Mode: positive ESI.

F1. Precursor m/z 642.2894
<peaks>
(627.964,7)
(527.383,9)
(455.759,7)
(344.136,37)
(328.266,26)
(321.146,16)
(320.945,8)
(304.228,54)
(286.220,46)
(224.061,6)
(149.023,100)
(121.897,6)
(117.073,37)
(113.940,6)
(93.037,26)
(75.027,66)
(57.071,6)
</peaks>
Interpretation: C38H41N3NaO5+; most likely C38H41N3O5 as [M+Na]+. No structure assigned. Another ion of the same compound would help confirm this. Estimated probability 0.79. Elutes at 10.6 min.
Assigned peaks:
344.136 = C19H19N3NaO2+
321.146 = C19H22NaO3+
304.228 = C19H30NO2+
149.023 = C8H5O3+
57.071 = C4H9+

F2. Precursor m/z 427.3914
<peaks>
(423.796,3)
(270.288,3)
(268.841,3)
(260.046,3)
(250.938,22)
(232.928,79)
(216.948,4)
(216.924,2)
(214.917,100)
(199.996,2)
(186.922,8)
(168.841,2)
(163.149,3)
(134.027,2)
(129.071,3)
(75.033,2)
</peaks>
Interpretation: The ion is C30H51O+. A better scan would help confirm this. Some main peaks are unassigned, so the spectrum may be mixed. Elutes at 14.2 min.

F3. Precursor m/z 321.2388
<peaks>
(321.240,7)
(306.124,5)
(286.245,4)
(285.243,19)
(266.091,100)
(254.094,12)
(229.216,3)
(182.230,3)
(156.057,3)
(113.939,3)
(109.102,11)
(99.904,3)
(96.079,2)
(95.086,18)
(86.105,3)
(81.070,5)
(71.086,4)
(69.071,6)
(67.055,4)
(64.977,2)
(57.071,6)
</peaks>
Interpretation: The ion is C18H34NaO3+. Another ion of the same compound would help confirm this. Some main peaks are unassigned, so the spectrum may be mixed. Elutes at 10.7 min.

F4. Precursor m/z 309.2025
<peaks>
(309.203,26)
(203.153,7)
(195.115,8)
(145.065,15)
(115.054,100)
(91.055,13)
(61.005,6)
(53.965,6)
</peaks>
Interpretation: Ion formula probably C16H30NaO4+. Estimated probability 0.66. Elutes at 10.4 min.
Assigned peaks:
309.203 = C16H30NaO4+ (precursor)
115.054 = C9H7+
91.055 = C7H7+

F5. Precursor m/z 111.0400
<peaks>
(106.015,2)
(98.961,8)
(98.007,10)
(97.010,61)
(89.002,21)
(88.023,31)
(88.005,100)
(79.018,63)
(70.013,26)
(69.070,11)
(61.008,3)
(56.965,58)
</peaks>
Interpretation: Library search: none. No confident formula. Elutes at 14.2 min.

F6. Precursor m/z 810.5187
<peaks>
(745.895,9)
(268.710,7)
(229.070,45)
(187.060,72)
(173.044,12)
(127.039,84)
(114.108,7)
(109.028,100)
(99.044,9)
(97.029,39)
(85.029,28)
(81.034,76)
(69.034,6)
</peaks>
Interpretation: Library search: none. No confident formula. By mass alone: 109.028 C6H5O2+, 99.044 C5H7O2+, 97.029 C5H5O2+, 85.029 C4H5O2+, 81.034 C5H5O+. Elutes at 11.1 min.

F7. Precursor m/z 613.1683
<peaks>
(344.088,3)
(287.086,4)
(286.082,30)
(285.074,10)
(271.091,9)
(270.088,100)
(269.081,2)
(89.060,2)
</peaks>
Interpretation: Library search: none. Tentative formulas, best first: C26H33N2O13S+ (100% of fragment height). Elutes at 10.1 min.

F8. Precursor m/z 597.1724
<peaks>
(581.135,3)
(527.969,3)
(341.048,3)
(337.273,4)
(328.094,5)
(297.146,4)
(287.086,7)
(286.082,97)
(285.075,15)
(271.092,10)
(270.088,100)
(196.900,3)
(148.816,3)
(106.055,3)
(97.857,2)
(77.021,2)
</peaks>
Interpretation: Ion formula probably C34H29O10+. Estimated probability 0.58. Elutes at 10.9 min.
Assigned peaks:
286.082 = C16H14O5+•
285.075 = C16H13O5+
270.088 = C16H14O4+•

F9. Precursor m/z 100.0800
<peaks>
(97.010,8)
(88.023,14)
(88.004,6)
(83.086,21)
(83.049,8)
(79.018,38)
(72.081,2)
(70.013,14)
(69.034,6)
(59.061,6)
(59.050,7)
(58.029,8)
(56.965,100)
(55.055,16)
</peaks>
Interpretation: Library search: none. No confident formula. Elutes at 14.8 min.

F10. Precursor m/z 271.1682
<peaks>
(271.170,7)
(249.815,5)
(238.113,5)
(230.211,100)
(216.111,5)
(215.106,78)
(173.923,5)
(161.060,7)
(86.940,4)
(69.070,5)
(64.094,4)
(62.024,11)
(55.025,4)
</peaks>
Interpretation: The ion is C18H23O2+. Some main peaks are unassigned, so the spectrum may be mixed. Elutes at 10.9 min.

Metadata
The study covers: Bacteria, Fungi
Instrument: Q Exactive Plus
Preparation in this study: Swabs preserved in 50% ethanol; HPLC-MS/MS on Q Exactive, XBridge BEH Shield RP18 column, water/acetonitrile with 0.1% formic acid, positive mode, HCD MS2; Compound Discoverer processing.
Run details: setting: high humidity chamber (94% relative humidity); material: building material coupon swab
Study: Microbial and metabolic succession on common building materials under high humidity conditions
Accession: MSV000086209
